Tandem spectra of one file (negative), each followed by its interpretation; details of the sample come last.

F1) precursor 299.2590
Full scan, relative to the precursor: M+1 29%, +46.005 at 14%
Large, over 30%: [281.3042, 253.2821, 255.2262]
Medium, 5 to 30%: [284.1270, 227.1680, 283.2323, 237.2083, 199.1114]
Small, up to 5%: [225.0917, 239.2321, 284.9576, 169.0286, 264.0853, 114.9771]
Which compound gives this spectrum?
Best ion formula, uncertain: C18H35O3-. Much of the strong signal is not assigned to this ion. Retention 100.4 min. Energy setting: 35.

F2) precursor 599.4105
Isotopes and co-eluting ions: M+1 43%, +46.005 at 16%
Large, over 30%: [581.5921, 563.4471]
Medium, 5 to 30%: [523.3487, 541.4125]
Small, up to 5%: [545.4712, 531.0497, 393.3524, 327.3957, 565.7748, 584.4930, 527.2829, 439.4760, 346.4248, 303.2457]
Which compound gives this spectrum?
Best ion formula, uncertain: C40H55O4-. Much of the strong signal is not assigned to this ion. Retention 100.5 min. Energy setting: 35.

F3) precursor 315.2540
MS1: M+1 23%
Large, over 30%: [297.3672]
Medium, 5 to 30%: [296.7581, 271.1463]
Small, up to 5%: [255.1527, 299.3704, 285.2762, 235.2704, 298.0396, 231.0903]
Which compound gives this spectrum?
Best ion formula, uncertain: C18H35O4-. Much of the strong signal is not assigned to this ion. Retention 100.9 min. Energy setting: 35.

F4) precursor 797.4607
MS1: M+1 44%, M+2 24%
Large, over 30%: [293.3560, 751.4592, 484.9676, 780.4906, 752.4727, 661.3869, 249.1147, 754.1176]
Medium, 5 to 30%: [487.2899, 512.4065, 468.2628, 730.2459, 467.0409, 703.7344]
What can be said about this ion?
Best ion formula, uncertain: C42H70O12P-. Much of the strong signal is not assigned to this ion. Retention 101.2 min. Energy setting: 35.

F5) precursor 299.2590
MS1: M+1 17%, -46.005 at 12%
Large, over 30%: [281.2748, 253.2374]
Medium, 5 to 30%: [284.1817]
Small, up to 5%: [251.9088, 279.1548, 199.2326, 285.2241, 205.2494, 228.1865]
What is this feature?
Ion formula C18H35O3-; adduct and structure open. Much of the strong signal is not assigned to this ion. Retention 101.3 min. Energy setting: 35.

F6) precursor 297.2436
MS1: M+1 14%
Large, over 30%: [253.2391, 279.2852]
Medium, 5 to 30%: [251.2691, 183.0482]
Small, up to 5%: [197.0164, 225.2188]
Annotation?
Best ion formula, uncertain: C18H33O3-. Much of the strong signal is not assigned to this ion. Retention 101.4 min. Energy setting: 35.

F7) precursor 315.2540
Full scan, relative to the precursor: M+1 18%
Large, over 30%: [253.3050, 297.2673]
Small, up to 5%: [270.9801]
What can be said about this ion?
Best ion formula, uncertain: C18H35O4-. Much of the strong signal is not assigned to this ion. Retention 101.4 min. Energy setting: 35.

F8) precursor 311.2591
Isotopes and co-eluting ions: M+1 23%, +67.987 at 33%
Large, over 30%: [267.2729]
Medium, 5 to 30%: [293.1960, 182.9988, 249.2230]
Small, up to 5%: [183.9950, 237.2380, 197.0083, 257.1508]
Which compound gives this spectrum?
Best ion formula, uncertain: C19H35O3-. Retention 101.5 min. Energy setting: 35.

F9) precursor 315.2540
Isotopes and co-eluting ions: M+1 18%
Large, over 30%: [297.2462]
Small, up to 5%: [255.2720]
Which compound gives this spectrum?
C18H35O4-; most likely C18H36O4 as [M-H]-. No structure assigned. Retention 102.0 min. Energy setting: 35.

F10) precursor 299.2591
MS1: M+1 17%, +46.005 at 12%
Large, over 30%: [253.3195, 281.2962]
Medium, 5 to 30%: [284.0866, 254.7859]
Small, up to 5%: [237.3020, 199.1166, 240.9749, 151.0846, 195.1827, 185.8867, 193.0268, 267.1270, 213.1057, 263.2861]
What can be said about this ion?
Best ion formula, uncertain: C18H35O3-. Much of the strong signal is not assigned to this ion. Retention 102.6 min. Energy setting: 35.

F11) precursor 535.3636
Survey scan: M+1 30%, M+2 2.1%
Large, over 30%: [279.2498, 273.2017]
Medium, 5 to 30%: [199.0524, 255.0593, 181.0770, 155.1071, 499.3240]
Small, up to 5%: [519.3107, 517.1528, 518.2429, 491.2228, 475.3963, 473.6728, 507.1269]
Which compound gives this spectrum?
Best ion formula, uncertain: C31H51O7-. This scan alone may not settle the call. Much of the strong signal is not assigned to this ion. Retention 102.9 min. Energy setting: 35.

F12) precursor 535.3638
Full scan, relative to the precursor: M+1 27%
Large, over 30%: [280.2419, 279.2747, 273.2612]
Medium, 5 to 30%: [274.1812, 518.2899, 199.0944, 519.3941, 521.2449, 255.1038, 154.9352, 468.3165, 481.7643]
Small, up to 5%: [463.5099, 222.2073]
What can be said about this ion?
Best ion formula, uncertain: C31H51O7-. Retention 102.9 min. Energy setting: 35.

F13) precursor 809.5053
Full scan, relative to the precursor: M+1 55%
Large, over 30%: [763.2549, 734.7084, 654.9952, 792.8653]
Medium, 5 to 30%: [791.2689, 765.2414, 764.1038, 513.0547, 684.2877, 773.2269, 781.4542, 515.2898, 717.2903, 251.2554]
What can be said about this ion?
Best ion formula, uncertain: C44H73O13-. Much of the strong signal is not assigned to this ion. Retention 103.2 min. Energy setting: 35.

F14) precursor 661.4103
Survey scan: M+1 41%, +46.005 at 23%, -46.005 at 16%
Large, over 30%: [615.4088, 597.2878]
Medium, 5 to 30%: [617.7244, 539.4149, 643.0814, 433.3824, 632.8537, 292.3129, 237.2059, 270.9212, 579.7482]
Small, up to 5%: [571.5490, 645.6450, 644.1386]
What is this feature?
Best ion formula, uncertain: C41H57O7-. Retention 103.7 min. Energy setting: 35.

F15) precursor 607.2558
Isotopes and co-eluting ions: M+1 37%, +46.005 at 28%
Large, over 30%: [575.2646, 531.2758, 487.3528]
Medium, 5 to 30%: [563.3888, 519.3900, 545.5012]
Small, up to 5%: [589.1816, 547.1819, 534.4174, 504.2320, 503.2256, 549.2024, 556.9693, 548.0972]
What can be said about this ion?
Best ion formula, uncertain: C35H35N4O6-. Retention 104.0 min. Energy setting: 35.

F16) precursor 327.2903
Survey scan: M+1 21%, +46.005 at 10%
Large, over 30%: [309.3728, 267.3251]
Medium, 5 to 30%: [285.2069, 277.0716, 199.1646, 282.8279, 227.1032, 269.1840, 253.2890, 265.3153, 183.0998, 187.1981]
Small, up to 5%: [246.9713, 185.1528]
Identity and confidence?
Best ion formula, uncertain: C20H39O3-. Much of the strong signal is not assigned to this ion. Retention 104.6 min. Energy setting: 35.

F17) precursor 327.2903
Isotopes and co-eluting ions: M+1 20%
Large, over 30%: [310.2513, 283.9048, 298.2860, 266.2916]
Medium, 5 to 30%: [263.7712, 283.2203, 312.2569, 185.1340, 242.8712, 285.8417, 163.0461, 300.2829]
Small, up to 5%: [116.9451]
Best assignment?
Ion formula C20H39O3-; adduct and structure open. Much of the strong signal is not assigned to this ion. Retention 104.7 min. Energy setting: 35.

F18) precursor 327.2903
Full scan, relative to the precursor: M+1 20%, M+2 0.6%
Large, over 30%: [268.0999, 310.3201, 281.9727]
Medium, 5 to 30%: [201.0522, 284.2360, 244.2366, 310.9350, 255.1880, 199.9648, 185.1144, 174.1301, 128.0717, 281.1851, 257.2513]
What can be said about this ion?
Best ion formula, uncertain: C20H39O3-. Much of the strong signal is not assigned to this ion. Retention 104.7 min. Energy setting: 35.

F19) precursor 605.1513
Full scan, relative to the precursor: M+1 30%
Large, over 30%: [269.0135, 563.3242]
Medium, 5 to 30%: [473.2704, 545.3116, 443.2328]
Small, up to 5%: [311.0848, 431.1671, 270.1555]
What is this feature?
Best ion formula, uncertain: C28H29O15-. This scan alone may not settle the call. Much of the strong signal is not assigned to this ion. Retention 105.1 min. Energy setting: 35.

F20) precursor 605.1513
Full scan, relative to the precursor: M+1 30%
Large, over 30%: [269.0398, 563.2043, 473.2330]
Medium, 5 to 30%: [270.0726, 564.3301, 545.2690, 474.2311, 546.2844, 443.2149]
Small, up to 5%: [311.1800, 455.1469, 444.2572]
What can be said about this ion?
Best ion formula, uncertain: C28H29O15-. This scan alone may not settle the call. Retention 105.1 min. Energy setting: 35.

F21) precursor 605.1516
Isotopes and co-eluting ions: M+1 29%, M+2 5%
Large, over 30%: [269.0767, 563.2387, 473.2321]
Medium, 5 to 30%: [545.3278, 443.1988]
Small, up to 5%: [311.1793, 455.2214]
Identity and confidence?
Best ion formula, uncertain: C28H29O15-. Much of the strong signal is not assigned to this ion. Retention 105.2 min. Energy setting: 35.

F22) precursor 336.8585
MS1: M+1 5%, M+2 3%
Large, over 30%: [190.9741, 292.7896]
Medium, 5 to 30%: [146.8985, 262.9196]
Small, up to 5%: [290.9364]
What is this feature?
Likely inorganic or metal-containing ion. This scan alone may not settle the call. (p = 0.78). Retention 105.3 min. Energy setting: 35.

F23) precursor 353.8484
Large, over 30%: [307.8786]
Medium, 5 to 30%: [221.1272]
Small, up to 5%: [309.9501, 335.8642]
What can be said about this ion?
Likely inorganic or metal-containing ion. (p = 0.65). Retention 105.3 min. Energy setting: 35.

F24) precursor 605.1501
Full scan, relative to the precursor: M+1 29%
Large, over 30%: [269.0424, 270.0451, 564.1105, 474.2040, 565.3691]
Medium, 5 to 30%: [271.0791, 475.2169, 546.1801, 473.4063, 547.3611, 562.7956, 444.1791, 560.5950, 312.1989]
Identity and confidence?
Best ion formula, uncertain: C28H29O15-. This scan alone may not settle the call. Much of the strong signal is not assigned to this ion. Retention 105.4 min. Energy setting: 35.

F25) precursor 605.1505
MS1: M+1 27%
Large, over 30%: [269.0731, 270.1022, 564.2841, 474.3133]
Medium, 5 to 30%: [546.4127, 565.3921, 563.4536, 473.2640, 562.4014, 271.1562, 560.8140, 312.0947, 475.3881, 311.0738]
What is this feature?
Best ion formula, uncertain: C28H29O15-. Much of the strong signal is not assigned to this ion. Retention 105.5 min. Energy setting: 35.

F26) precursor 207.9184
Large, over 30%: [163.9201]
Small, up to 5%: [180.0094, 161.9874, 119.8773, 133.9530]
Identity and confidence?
Likely inorganic or metal-containing ion. (p = 0.65) The spectrum may be mixed. Retention 105.5 min. Energy setting: 35.

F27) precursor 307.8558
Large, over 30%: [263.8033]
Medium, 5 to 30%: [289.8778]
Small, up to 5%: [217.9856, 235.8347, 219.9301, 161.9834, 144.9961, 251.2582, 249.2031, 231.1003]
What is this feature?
Best ion formula, uncertain: C7H4Br2NO3-. This scan alone may not settle the call. Much of the strong signal is not assigned to this ion. Retention 105.5 min. Energy setting: 35.

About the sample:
Listed for the study as a whole: Petroselinum crispum, blank sample
Acquired on: LTQ-FT (Thermo Fisher Scientific)
This injection: cultivar: Paramount; treatment: cultivation shelf grown; organism: Petroselinum crispum; tissue: shoot
Study: LC-MS analysis of parsley
Repository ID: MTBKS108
